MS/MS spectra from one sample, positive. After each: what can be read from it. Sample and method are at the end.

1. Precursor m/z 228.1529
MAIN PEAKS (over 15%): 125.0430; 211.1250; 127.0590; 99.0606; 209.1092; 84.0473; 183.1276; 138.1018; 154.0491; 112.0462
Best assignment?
Precursor loses NH3 to 211.1250. Elutes at 0.9 min.

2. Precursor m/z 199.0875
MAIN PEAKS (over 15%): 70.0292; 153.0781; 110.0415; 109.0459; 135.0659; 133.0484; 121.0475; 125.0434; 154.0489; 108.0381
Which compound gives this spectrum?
Unassigned. Elutes at 1.1 min.

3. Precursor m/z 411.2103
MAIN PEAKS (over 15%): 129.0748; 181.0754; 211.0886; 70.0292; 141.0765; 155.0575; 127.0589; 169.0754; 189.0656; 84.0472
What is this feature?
Small ions: 141.0765 C5H9N4O+, 70.0292 C3H4NO+. Elutes at 1.2 min.

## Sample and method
Source given for the study: Skin microbe isolates
Instrument: impact HD
Study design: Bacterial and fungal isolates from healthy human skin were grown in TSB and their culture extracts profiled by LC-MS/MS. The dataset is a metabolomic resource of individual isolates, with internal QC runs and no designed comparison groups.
Material: culture extract of skin isolate
Setting: human skin isolate
Extract: SPE HLB, 100% MeOH elution
Medium: TSB
Study: Human Skin Microbiome Isolates
Repository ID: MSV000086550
